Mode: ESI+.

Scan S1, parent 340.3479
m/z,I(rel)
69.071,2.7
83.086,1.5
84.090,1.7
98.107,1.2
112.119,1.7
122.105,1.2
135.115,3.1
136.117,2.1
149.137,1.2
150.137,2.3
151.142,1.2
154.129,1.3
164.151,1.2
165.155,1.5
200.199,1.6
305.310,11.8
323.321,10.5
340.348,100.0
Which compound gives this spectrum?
Best ion formula, uncertain: C22H44NO+. The selected precursor is its M+2 isotope peak. Elutes at 4.5 min.

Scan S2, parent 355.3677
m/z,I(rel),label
55.057,3.4,
57.073,4.2,
69.072,6.1,
81.071,3.8,
83.087,6.8,
95.086,4.2,C7H11+
97.102,6.5,C7H13+
109.102,3.1,
111.117,3.8,
114.091,3.1,
121.101,5.0,C9H13+
128.107,2.8,
135.117,7.5,C10H15+
149.133,5.5,C11H17+
163.149,3.7,
303.305,22.2,
321.315,38.6,
338.342,100.0,C22H44NO+
What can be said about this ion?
Best ion formula, uncertain: C22H47N2O+. Estimated probability 0.81. Elutes at 4.6 min.

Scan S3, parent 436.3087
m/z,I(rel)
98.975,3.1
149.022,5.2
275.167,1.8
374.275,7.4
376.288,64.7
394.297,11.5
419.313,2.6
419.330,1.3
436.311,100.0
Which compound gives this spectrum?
Candidate ion formulas, none certain: C22H46NO5S+, score 0.59. Under C22H46NO5S+: fragments: 394.297 C20H44NO4S+, 376.288 C20H42NO3S+, 374.275 C20H40NO3S+, 98.975 H3O4S+. Mass differences fit C2H4O2 to 376.288. Elutes at 4.6 min.

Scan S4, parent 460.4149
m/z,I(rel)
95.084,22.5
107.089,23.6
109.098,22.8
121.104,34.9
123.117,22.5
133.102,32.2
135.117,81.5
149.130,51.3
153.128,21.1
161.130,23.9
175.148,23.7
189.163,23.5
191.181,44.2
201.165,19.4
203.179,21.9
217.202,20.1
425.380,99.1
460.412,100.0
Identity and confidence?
Mass differences fit H2O + NH3 to 425.380. By mass alone: 135.117 C10H15+, 133.102 C10H13+, 123.117 C9H15+. Elutes at 4.7 min.

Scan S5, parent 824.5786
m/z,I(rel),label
184.073,22.6,C5H15NO4P+
641.513,6.7,
765.505,7.4,C43H74O9P+
806.570,98.2,C46H81NO8P+
824.578,100.0,C46H83NO9P+ (precursor)
Which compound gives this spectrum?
A weak lead: PC 38:5;O, C46H82NO9P, [M+H]+. Estimated probability 0.58. Elutes at 4.8 min.

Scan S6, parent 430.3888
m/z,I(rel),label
69.070,2.6,
71.087,2.3,
81.070,2.2,
95.087,2.5,
107.087,2.5,
121.099,2.7,
123.117,4.8,C9H15+
135.119,3.0,
149.130,2.4,
167.143,3.2,
303.308,21.8,
311.297,3.8,
321.316,70.7,C22H41O+
339.099,2.3,
339.329,3.4,
395.352,100.0,C25H47O3+
413.365,71.8,C25H49O4+
430.388,27.9,C25H52NO4+ (precursor)
Annotation?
Ion C25H52NO4+, likely [M+NH4]+ of C25H48O4; structure open. Class: Glycerolipids. Estimated probability 0.97. Elutes at 4.8 min.

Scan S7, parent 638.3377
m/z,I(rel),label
223.051,3.9,
271.205,2.7,
279.114,3.9,
335.176,4.7,
453.122,7.1,C21H27O7P2+
509.184,25.8,C25H35O7P2+
565.245,20.2,C29H43O7P2+
621.309,100.0,C33H51O7P2+
638.337,14.1,C33H54NO7P2+ (precursor)
Identity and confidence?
Best ion formula, uncertain: C33H54NO7P2+. Estimated probability 0.59. Elutes at 4.8 min.
Candidates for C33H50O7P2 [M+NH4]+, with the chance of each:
  0.39 CC(C)(C)c1ccc(OP2OCC3(CO2)COP(=O)(Oc2ccc(C(C)(C)C)cc2C(C)(C)C)OC3)c(C(C)(C)C)c1
  0.61 something else

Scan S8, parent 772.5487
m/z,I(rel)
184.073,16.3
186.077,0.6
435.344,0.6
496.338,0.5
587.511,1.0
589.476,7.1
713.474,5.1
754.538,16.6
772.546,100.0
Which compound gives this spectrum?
Mass differences fit H2O to 754.538, C3H9N to 713.474. Elutes at 4.8 min.

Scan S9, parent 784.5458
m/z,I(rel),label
100.112,1.9,
184.073,21.6,C5H15NO4P+
340.294,2.1,
623.495,2.3,
624.500,3.0,
625.506,19.0,
643.519,3.7,
721.499,2.3,
766.535,84.2,C43H77NO8P+
784.549,100.0,C43H79NO9P+ (precursor)
What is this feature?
Best ion formula, uncertain: C43H79NO9P+. This scan alone may not settle the call. Estimated probability 0.50. Elutes at 4.8 min.

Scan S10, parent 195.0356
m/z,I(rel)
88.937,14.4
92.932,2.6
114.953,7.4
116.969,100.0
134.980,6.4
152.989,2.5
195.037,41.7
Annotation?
Likely inorganic or metal-containing ion. Estimated probability 0.80. Elutes at 4.8 min.

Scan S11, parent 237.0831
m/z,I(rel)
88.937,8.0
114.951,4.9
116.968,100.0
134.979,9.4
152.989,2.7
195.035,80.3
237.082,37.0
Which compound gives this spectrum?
Likely calcium adduct ion: CaC8H21O3S+. Estimated probability 0.93. Elutes at 4.9 min.

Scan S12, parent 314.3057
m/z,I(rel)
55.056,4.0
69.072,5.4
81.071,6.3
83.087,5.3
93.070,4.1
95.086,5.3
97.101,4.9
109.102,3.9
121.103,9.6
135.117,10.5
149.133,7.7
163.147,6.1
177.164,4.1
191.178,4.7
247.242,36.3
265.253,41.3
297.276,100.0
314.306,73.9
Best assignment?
Ion formula C19H40NO2+; adduct and structure open. Elutes at 4.9 min.

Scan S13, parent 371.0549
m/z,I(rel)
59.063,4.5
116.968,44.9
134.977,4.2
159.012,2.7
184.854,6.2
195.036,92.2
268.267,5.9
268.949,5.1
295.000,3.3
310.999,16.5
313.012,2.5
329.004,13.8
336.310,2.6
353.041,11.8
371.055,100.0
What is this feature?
Likely metal adduct ion. Estimated probability 0.78. Elutes at 4.9 min.

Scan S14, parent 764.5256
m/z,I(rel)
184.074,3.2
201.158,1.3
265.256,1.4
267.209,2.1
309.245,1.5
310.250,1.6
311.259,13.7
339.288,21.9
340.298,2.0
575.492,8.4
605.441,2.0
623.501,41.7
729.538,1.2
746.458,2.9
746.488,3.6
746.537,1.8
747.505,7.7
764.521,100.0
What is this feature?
Best ion formula, uncertain: C43H75NO8P+. This scan alone may not settle the call. Elutes at 4.9 min.

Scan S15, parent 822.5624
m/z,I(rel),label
184.073,7.8,C5H15NO4P+
637.491,0.7,
639.497,10.2,
663.487,0.8,
663.514,0.6,
681.512,0.7,
763.489,8.6,C43H72O9P+
764.568,0.6,
777.586,0.5,
779.495,0.8,
804.559,21.5,C46H79NO8P+
822.561,100.0,C46H81NO9P+ (precursor)
Identity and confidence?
Likely the lipid PC 38:6;O (C46H80NO9P, [M+H]+). Estimated probability 0.80. Elutes at 5.0 min.

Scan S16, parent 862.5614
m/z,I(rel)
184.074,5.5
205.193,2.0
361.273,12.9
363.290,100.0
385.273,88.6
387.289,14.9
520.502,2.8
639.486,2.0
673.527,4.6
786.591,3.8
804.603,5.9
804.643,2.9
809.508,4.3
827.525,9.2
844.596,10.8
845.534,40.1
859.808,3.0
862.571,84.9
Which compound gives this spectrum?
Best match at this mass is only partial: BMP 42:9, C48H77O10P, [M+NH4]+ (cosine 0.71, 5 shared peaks). Mass differences fit NH3 to 845.534. Elutes at 5.0 min.

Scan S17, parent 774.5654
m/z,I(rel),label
184.073,18.5,C5H15NO4P+
756.551,10.9,C42H79NO8P+
772.077,0.7,
774.563,100.0,C42H81NO9P+ (precursor)
Which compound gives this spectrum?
Likely the lipid PC 34:2;O (C42H80NO9P, [M+H]+). Estimated probability 0.82. Elutes at 5.0 min.

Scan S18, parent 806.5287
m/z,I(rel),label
184.073,21.2,
185.075,2.2,
267.212,2.3,
339.289,7.1,
603.518,2.3,
623.523,4.8,
647.503,48.3,
665.512,20.9,C41H70NaO5+
724.507,3.4,
745.469,2.1,
747.460,2.2,
747.513,2.8,
748.548,25.1,
784.592,2.6,
788.523,100.0,C43H76NNaO8P+
788.600,7.7,
803.918,2.5,
Identity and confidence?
Best ion formula, uncertain: C43H78NNaO9P+. Class: Glycerophospholipids. This ion alone may not settle the call. Estimated probability 0.85. Elutes at 5.0 min.

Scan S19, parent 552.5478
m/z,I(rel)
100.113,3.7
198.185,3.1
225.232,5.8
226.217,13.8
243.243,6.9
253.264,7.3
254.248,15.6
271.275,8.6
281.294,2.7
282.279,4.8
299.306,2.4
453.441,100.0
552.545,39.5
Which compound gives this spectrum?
Candidate ion formulas, none certain: C34H70N3O2+, score 0.17. Elutes at 5.1 min.

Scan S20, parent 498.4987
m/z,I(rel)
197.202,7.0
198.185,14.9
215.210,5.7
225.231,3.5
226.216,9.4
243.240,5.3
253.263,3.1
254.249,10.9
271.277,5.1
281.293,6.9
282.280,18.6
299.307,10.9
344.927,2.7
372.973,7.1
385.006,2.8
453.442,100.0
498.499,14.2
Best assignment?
Candidate ion formulas, none certain: C30H64N3O2+, score 0.13. Mass differences fit C2H7N to 453.442. Elutes at 5.1 min.

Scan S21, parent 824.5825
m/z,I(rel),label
184.073,12.1,C5H15NO4P+
641.509,8.5,
765.499,9.9,
806.571,33.0,C46H81NO8P+
824.577,100.0,C46H83NO9P+ (precursor)
Identity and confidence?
A weak lead: PC 38:5;O, C46H82NO9P, [M+H]+. Estimated probability 0.59. Elutes at 5.2 min.

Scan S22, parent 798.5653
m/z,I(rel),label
184.073,24.7,C5H15NO4P+
615.494,3.5,
739.484,3.1,
780.554,60.4,C44H79NO8P+
798.565,100.0,C44H81NO9P+ (precursor)
What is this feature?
Ion C44H81NO9P+, likely [M+H]+ of C44H80NO9P; structure open. Class: Glycerophospholipids. Estimated probability 0.88. Elutes at 5.2 min.

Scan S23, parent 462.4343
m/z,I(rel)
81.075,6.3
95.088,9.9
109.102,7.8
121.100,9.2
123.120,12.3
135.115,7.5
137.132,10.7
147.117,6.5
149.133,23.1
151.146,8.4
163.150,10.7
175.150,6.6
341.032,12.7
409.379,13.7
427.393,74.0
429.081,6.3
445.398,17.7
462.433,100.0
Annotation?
By mass alone: 149.133 C11H17+, 147.117 C11H15+, 137.132 C10H17+, 109.102 C8H13+. Elutes at 5.3 min.

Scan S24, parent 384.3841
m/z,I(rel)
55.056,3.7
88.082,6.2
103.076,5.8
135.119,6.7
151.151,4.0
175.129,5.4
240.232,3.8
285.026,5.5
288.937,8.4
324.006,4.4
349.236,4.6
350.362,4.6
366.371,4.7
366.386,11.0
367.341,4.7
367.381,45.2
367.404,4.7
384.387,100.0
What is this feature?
Candidate ion formulas, none certain: C24H50NO2+, score 0.35. By mass alone: 103.076 C5H11O2+. Elutes at 5.4 min.

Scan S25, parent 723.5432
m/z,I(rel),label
146.982,0.6,
500.486,0.8,
540.475,21.9,
664.468,30.7,C36H68NNaO6P+
721.222,0.7,
723.540,100.0,C39H77N2NaO6P+ (precursor)
Best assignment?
A weak lead: SM 34:2;O2, C39H77N2O6P, [M+Na]+. Estimated probability 0.55. Elutes at 5.4 min.

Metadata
Sample origin: Homo sapiens
Sample: method: positive mode QTOF; strain: Huh-7; material: cultured liver cells
Project: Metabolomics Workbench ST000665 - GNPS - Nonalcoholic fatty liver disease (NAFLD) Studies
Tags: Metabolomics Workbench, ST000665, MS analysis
